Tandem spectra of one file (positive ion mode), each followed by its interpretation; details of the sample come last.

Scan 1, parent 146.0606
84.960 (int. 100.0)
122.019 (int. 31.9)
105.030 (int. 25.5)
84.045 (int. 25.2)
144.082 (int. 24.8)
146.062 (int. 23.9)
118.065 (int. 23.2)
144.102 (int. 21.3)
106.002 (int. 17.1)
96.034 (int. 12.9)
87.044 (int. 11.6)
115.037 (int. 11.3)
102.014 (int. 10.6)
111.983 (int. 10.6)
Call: Best ion formula, uncertain: C9H8NO+. Possibly formed in the source. Some main peaks are unassigned, so the spectrum may be mixed. It comes off at 1.6 min.

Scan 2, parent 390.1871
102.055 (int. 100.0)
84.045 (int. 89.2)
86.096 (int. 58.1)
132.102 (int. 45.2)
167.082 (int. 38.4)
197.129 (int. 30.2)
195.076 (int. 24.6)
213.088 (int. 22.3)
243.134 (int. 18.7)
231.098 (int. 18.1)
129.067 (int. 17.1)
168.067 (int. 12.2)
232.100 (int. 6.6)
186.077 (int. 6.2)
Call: Tentatively Glu-Glu-Leu, CC(C)CC(NC(=O)C(CCC(=O)O)NC(=O)C(N)CCC(=O)O)C(=O)O or a related isomer (C16H27N3O8, [M+H]+). Estimated probability 0.52. It comes off at 1.7 min.
Chance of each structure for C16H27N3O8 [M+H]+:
Glu-Glu-Leu, CC(C)CC(NC(=O)C(CCC(=O)O)NC(=O)C(N)CCC(=O)O)C(=O)O 0.34
Glu-Glu-Ile, CCC(C)C(NC(=O)C(CCC(=O)O)NC(=O)C(N)CCC(=O)O)C(=O)O 0.10
something else 0.56
Peak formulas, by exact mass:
243.134 = C11H19N2O4+
231.098 = C9H15N2O5+
213.088 = C9H13N2O4+
197.129 = C10H17N2O2+
186.077 = C8H12NO4+
168.067 = C8H10NO3+
167.082 = C8H11N2O2+
132.102 = C6H14NO2+
129.067 = C5H9N2O2+
102.055 = C4H8NO2+
86.096 = C5H12N+
84.045 = C4H6NO+

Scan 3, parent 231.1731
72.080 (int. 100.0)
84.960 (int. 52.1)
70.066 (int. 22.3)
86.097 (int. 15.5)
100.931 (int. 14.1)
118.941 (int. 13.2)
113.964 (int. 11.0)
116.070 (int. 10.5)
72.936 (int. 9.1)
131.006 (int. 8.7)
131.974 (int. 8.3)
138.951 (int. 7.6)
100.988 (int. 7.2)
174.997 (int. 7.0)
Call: Fragments with one fitting formula: 86.097 C5H12N+, 70.066 C4H8N+. Possible markers: 86.097 (leucine or isoleucine immonium), 70.066 (proline immonium). It comes off at 1.7 min.

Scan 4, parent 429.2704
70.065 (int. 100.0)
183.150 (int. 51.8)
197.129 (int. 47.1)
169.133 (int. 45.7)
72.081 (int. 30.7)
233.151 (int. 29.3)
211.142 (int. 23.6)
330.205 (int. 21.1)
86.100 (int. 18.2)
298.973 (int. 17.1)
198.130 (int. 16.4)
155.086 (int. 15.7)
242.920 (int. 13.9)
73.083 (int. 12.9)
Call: Best ion formula, uncertain: C20H37N4O6+. This spectrum alone may not be enough to confirm it. Estimated probability 0.54. It comes off at 1.7 min.
Peak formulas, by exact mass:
233.151 = C10H21N2O4+
197.129 = C10H17N2O2+
183.150 = C10H19N2O+
155.086 = C12H11+
72.081 = C4H10N+
70.065 = C4H8N+

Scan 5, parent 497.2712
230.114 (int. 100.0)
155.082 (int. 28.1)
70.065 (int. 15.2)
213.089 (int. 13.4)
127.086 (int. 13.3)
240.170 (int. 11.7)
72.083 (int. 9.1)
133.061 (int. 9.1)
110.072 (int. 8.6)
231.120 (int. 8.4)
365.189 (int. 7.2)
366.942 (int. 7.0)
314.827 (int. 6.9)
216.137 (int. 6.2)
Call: Best ion formula, uncertain: C22H37N6O7+. Estimated probability 0.58. It comes off at 1.8 min.
Chance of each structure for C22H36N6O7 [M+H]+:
CCC(C)C(NC(=O)C1CCCN1C(=O)CN)C(=O)N1CCCC1C(=O)NC(CC(N)=O)C(=O)O 0.21
CCC(C)C(NC(=O)CNC(=O)C1CCCN1)C(=O)N1CCCC1C(=O)NC(CC(N)=O)C(=O)O (in silico) 0.04
something else 0.75
Peak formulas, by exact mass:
230.114 = C9H16N3O4+
155.082 = C7H11N2O2+
133.061 = C4H9N2O3+
127.086 = C6H11N2O+
110.072 = C5H8N3+
70.065 = C4H8N+

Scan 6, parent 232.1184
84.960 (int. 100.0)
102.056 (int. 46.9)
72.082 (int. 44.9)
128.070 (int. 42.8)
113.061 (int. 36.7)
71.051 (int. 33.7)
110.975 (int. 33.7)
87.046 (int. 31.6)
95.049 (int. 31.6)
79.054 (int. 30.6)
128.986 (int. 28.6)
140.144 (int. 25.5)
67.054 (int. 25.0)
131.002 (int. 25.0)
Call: Best ion formula, uncertain: C10H18NO5+. Some main peaks are unassigned, so the spectrum may be mixed. It comes off at 1.9 min.

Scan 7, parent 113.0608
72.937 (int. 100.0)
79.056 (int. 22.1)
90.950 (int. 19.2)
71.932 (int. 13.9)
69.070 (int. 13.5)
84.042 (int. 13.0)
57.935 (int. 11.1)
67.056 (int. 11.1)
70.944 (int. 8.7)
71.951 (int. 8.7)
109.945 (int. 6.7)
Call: Precursor loses CH2O2 to 67.056. Fragments with one fitting formula: 69.070 C5H9+. It comes off at 2.1 min.

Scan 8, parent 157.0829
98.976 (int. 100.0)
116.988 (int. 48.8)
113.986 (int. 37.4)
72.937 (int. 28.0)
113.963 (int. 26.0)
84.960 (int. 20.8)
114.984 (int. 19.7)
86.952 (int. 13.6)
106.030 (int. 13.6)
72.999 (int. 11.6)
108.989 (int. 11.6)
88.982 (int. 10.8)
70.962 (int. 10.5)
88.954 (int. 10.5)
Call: Unassigned. It comes off at 2.2 min.

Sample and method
Source: Penicillium camemberti
MS platform: impact
Sample: medium: cheese curd agar; treatment: monoculture (no partner); strain: SAM3
Dataset: Fungi IKproject pooledbiologicalreplicates MS2
